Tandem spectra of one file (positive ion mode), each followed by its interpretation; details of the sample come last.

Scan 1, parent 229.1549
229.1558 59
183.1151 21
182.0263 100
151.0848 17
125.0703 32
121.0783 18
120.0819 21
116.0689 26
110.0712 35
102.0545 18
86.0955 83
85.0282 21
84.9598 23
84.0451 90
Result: Best ion formula, uncertain: C11H21N2O3+. This scan alone may not settle the call. tR 1.3 min.

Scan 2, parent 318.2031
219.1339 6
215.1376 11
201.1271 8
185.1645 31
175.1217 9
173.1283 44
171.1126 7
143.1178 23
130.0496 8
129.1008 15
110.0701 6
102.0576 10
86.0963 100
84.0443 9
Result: Fragment formulas: 185.1645 C10H21N2O+, 173.1283 C8H17N2O2+, 143.1178 C7H15N2O+, 130.0496 C5H8NO3+, 86.0963 C5H12N+, 84.0443 C4H6NO+. Likely formula C14H27N3O5 ([M+H]+, ion C14H28N3O5+). Estimated probability 0.85. tR 1.3 min.
Structure candidates for C14H27N3O5 [M+H]+, most likely first: Val-Leu-Ser, CC(C)CC(NC(=O)C(N)C(C)C)C(=O)NC(CO)C(=O)O 7%; Leu-Ser-Val, CC(C)CC(N)C(=O)NC(CO)C(=O)NC(C(=O)O)C(C)C 4%; Ser-Leu-Val, CC(C)CC(NC(=O)C(N)CO)C(=O)NC(C(=O)O)C(C)C 4%; Val-Ile-Ser, CCC(C)C(NC(=O)C(N)C(C)C)C(=O)NC(CO)C(=O)O 3%; something else 82%

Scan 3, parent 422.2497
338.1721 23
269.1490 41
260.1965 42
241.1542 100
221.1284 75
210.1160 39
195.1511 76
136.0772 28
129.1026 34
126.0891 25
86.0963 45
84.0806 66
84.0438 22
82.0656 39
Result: Likely formula C18H35N3O8 ([M+H]+, ion C18H36N3O8+). This scan alone may not settle the call. Estimated probability 0.74. tR 1.3 min.

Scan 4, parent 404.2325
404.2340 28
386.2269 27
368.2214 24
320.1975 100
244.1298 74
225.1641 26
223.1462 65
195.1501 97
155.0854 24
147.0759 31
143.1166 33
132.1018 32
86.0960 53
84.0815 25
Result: Fragments with one fitting formula: 155.0854 C12H11+, 147.0759 C5H11N2O3+, 86.0960 C5H12N+, 84.0815 C5H10N+. Possible markers: 86.0960 (leucine or isoleucine immonium), 84.0815 (lysine or pipecolate immonium). tR 1.3 min.

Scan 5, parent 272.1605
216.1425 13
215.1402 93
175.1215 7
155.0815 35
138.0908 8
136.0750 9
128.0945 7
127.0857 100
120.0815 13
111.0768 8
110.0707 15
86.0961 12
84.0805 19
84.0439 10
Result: Fragments: 215.1402 C10H19N2O3+, 155.0815 C7H11N2O2+, 127.0857 C6H11N2O+, 120.0815 C8H10N+, 110.0707 C5H8N3+, 84.0805 C5H10N+. [M+H]+ of C12H21N3O4; a weak lead is Gly-Pro-Val, CC(C)C(NC(=O)C1CCCN1C(=O)CN)C(=O)O or something close to it. Estimated probability 0.63. tR 1.1 min.
Structure candidates for C12H21N3O4 [M+H]+, most likely first: Gly-Pro-Val, CC(C)C(NC(=O)C1CCCN1C(=O)CN)C(=O)O 63%; something else 37%

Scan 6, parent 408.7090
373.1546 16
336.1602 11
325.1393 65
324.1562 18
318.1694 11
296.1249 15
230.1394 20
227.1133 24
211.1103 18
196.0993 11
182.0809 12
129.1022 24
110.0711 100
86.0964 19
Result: Fragments with one fitting formula: 110.0711 C5H8N3+, 86.0964 C5H12N+. Possible markers: 110.0711 (histidine immonium), 86.0964 (leucine or isoleucine immonium). tR 1.0 min.

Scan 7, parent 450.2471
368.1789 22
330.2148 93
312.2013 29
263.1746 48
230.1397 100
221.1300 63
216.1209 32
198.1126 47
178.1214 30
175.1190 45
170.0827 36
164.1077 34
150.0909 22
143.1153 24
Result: Best ion formula, uncertain: C20H32N7O5+. The call may need more than this one scan. Estimated probability 0.55. tR 1.4 min.
Structure candidates for C20H31N7O5 [M+H]+, most likely first: Arg-Gln-Phe, NC(=O)CCC(NC(=O)C(N)CCCN=C(N)N)C(=O)NC(Cc1ccccc1)C(=O)O 33%; something else 67%

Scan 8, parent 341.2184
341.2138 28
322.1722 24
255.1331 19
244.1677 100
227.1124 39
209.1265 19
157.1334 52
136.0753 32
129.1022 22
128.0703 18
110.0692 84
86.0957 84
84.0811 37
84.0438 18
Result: Likely formula C16H28N4O4 ([M+H]+, ion C16H29N4O4+). This scan alone may not settle the call. Estimated probability 0.75. tR 1.0 min.
Structure candidates for C16H28N4O4 [M+H]+, most likely first: prolylprolyllysine, NCCCCC(NC(=O)C1CCCN1C(=O)C1CCCN1)C(=O)O 12%; something else 88%

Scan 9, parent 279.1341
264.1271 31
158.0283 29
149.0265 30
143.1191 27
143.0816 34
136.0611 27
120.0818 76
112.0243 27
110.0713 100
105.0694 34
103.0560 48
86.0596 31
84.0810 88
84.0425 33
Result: Best ion formula, uncertain: C14H19N2O4+. This scan alone may not settle the call. tR 1.2 min.

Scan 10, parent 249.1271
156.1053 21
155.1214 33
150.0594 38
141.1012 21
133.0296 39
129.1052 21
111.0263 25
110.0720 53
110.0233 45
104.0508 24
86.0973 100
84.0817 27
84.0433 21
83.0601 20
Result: Best ion formula, uncertain: C10H21N2O3S+. This scan alone may not settle the call. tR 1.2 min.

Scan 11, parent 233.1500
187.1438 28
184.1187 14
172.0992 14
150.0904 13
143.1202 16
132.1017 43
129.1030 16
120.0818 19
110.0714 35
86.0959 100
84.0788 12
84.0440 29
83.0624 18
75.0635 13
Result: Fragments: 187.1438 C9H19N2O2+, 132.1017 C6H14NO2+, 86.0959 C5H12N+, 84.0440 C4H6NO+. Likely formula C10H20N2O4 ([M+H]+, ion C10H21N2O4+). Likely class: Carboxylic acids and derivatives. Estimated probability 0.81. tR 1.2 min.
Structure candidates for C10H20N2O4 [M+H]+, most likely first: 2-[(3-amino-2-hydroxybutanoyl)amino]-4-methylpentanoic acid, CC(C)CC(NC(=O)C(O)C(C)N)C(=O)O 15%; something else 85%

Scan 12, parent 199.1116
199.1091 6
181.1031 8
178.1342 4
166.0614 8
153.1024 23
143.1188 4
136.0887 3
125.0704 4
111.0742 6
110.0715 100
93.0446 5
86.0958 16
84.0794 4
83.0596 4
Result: Unknown. tR 1.1 min.

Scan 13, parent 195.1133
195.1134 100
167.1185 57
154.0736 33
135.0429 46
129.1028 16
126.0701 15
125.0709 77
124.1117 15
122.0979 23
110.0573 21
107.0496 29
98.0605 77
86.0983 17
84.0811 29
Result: Fragments: 167.1185 C9H15N2O+, 125.0709 C6H9N2O+, 107.0496 C7H7O+, 98.0605 C5H8NO+. Best ion formula, uncertain: C10H15N2O2+. Likely class: Carboxylic acids and derivatives. Estimated probability 0.86. tR 1.0 min.

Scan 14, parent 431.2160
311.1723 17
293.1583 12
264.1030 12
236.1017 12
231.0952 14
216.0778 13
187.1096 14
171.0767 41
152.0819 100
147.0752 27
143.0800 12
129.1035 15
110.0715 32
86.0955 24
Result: Fragments with one fitting formula: 86.0955 C5H12N+. Possible markers: 86.0955 (leucine or isoleucine immonium). tR 1.3 min.

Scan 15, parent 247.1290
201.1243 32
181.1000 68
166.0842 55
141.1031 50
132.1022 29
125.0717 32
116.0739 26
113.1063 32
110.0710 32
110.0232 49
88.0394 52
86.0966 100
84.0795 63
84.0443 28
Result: Fragments: 201.1243 C9H17N2O3+, 141.1031 C7H13N2O+, 113.1063 C6H13N2+, 110.0232 C5H4NO2+, 88.0394 C3H6NO2+, 86.0966 C5H12N+. Likely aspartylleucine, CC(C)CC(NC(=O)C(N)CC(=O)O)C(=O)O or a close isomer (C10H18N2O5, [M+H]+). Likely class: Carboxylic acids and derivatives. Estimated probability 0.79. tR 1.3 min.
Structure candidates for C10H18N2O5 [M+H]+, most likely first: aspartylleucine, CC(C)CC(NC(=O)C(N)CC(=O)O)C(=O)O 37%; Asp-Ile, CCC(C)C(NC(=O)C(N)CC(=O)O)C(=O)O 4%; something else 59%

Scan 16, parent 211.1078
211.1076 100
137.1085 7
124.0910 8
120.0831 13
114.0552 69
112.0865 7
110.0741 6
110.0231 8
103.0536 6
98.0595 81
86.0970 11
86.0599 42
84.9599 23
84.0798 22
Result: Main product ions: 114.0552 C5H8NO2+, 98.0595 C5H8NO+. [M+H]+ of C10H14N2O3; a weak lead is Cyclic-Pro-hyp, O=C1C2CC(O)CN2C(=O)C2CCCN12 or something close to it. Likely class: Carboxylic acids and derivatives. Estimated probability 0.60. tR 1.2 min.
Structure candidates for C10H14N2O3 [M+H]+, most likely first: Cyclic-Pro-hyp, O=C1C2CC(O)CN2C(=O)C2CCCN12 60%; something else 40%

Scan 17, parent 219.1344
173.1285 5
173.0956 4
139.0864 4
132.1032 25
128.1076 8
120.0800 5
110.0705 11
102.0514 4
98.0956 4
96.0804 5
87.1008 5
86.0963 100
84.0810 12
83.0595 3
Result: Assigned ions: 128.1076 C7H14NO+, 120.0800 C8H10N+, 86.0963 C5H12N+, 84.0810 C5H10N+. Likely formula C9H18N2O4 ([M+H]+, ion C9H19N2O4+). Likely class: Carboxylic acids and derivatives. Estimated probability 0.83. tR 1.1 min.

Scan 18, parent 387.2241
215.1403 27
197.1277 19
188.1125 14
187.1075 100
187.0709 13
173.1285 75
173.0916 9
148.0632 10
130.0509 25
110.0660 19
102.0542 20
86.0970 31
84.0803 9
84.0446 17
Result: Peaks explained: 197.1277 C10H17N2O2+, 187.1075 C8H15N2O3+, 173.1285 C8H17N2O2+, 102.0542 C4H8NO2+, 86.0970 C5H12N+, 84.0446 C4H6NO+. Best ion formula, uncertain: C17H31N4O6+. Estimated probability 0.67. tR 1.3 min.

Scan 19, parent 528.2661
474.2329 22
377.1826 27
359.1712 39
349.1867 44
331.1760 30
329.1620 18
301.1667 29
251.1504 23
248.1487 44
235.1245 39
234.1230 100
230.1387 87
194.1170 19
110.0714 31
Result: Likely formula C23H37N5O9 ([M+H]+, ion C23H38N5O9+). Estimated probability 0.81. tR 1.2 min.
Structure candidates for C23H37N5O9 [M+H]+, most likely first: CC(C)CC(NCC(=O)C(O)C(O)C(O)CO)C(=O)NC(Cc1cnc[nH]1)C(=O)N1CCCC1C(=O)O (in silico) 17%; CCC(C)C(NCC(=O)C(O)C(O)C(O)CO)C(=O)NC(Cc1cnc[nH]1)C(=O)N1CCCC1C(=O)O (in silico) 3%; something else 80%

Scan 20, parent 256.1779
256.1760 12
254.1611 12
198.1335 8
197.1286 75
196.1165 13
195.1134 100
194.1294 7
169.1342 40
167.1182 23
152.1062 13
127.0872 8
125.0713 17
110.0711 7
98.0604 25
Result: Fragment formulas: 197.1286 C10H17N2O2+, 195.1134 C10H15N2O2+, 169.1342 C9H17N2O+, 167.1182 C9H15N2O+, 125.0713 C6H9N2O+, 98.0604 C5H8NO+. Best ion formula, uncertain: C11H22N5O2+. Likely class: Carboxylic acids and derivatives. Estimated probability 0.67. tR 1.1 min.
Structure candidates for C11H21N5O2 [M+H]+, most likely first: CC(C)C1NC(=O)C(CCCNC(=N)N)NC1=O (in silico) 16%; something else 84%

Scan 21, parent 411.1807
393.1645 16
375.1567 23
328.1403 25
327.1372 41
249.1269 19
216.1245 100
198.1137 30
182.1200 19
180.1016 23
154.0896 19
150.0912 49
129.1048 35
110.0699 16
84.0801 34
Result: Likely formula C16H30N2O8S ([M+H]+, ion C16H31N2O8S+). Estimated probability 0.84. tR 1.4 min.
Structure candidates for C16H30N2O8S [M+H]+, most likely first: CSCCC(NC(=O)C(NCC(=O)C(O)C(O)C(O)CO)C(C)C)C(=O)O (in silico) 9%; CSCCC(NC(=O)C(NCC1(O)OCC(O)C(O)C1O)C(C)C)C(=O)O (in silico) 4%; something else 87%

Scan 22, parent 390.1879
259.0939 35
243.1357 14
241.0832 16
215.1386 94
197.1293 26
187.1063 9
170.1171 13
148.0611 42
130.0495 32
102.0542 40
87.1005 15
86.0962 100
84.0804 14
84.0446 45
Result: Assigned ions: 215.1386 C10H19N2O3+, 86.0962 C5H12N+. [M+H]+ of C16H27N3O8; a weak lead is Glu-Leu-Glu, CC(C)CC(NC(=O)C(N)CCC(=O)O)C(=O)NC(CCC(=O)O)C(=O)O or something close to it. Likely class: Polypeptides. Estimated probability 0.60. tR 1.3 min.
Structure candidates for C16H27N3O8 [M+H]+, most likely first: Glu-Leu-Glu, CC(C)CC(NC(=O)C(N)CCC(=O)O)C(=O)NC(CCC(=O)O)C(=O)O 60%; Glu-Ile-Glu, CCC(C)C(NC(=O)C(N)CCC(=O)O)C(=O)NC(CCC(=O)O)C(=O)O 4%; something else 36%

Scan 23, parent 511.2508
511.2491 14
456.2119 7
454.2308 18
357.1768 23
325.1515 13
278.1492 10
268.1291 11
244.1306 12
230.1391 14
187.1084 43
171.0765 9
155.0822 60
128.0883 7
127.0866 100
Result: Fragment formulas: 155.0822 C7H11N2O2+, 127.0866 C6H11N2O+. [M+H]+ of C22H34N6O8; a weak lead is CC(NC(=O)C1CCCN1C(=O)CNC(=O)C1CC(O)CN1C(=O)C1CCCN1C(=O)CN)C(=O)O or something close to it. Likely class: Polypeptides. Estimated probability 0.69. tR 1.3 min.
Structure candidates for C22H34N6O8 [M+H]+, most likely first: CC(NC(=O)C1CCCN1C(=O)CNC(=O)C1CC(O)CN1C(=O)C1CCCN1C(=O)CN)C(=O)O 69%; something else 31%

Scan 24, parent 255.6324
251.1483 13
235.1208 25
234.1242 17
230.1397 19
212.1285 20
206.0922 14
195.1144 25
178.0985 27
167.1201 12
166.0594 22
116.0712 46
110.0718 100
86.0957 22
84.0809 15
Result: No annotation. tR 1.2 min.

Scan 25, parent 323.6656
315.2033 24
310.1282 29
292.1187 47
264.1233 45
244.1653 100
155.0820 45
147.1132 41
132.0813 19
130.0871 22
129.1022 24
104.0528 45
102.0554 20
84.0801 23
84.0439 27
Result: Fragments with one fitting formula: 102.0554 C4H8NO2+, 84.0801 C5H10N+, 84.0439 C4H6NO+. Possible markers: 84.0801 (lysine or pipecolate immonium), 84.0439 (glutamate or glutamine fragment). tR 1.2 min.

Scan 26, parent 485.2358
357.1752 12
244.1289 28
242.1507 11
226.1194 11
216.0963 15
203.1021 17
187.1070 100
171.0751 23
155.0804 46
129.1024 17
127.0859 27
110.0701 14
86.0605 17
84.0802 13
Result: Best ion formula, uncertain: C20H33N6O8+. This scan alone may not settle the call. Estimated probability 0.62. tR 1.0 min.

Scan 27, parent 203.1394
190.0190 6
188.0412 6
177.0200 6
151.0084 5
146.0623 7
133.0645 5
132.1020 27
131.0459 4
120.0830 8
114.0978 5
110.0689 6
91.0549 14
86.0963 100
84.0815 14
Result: Fragment formulas: 132.1020 C6H14NO2+, 86.0963 C5H12N+, 84.0815 C5H10N+. Likely formula C9H18N2O3 ([M+H]+, ion C9H19N2O3+). Likely class: Carboxylic acids and derivatives. Estimated probability 0.86. tR 1.1 min.
Structure candidates for C9H18N2O3 [M+H]+, most likely first: Ala-Ile, CCC(C)C(NC(=O)C(C)N)C(=O)O 9%; Ala-Leu, CC(C)CC(NC(=O)C(C)N)C(=O)O 4%; Leu-ala, CC(C)CC(N)C(=O)NC(C)C(=O)O 3%; something else 84%

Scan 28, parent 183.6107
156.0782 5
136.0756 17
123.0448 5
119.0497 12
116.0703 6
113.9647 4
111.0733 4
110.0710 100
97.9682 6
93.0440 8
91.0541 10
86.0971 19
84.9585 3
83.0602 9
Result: Unassigned. tR 1.0 min.

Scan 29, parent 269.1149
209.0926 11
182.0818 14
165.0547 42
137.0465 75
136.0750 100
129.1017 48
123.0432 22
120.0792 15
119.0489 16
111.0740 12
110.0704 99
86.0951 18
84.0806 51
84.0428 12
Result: [M+H]+ of C12H16N2O5; a weak lead is Ser-Tyr, NC(CO)C(=O)NC(Cc1ccc(O)cc1)C(=O)O or something close to it. Likely class: Carboxylic acids and derivatives. Estimated probability 0.54. tR 1.0 min.
Structure candidates for C12H16N2O5 [M+H]+, most likely first: Ser-Tyr, NC(CO)C(=O)NC(Cc1ccc(O)cc1)C(=O)O 54%; something else 46%

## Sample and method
MS platform: maXis
Sample metadata: time: 72 h anaerobic incubation; extract: methanol; method: polar C18 reverse phase, positive ESI, maXis Q-ToF; run type: medium control
Dataset: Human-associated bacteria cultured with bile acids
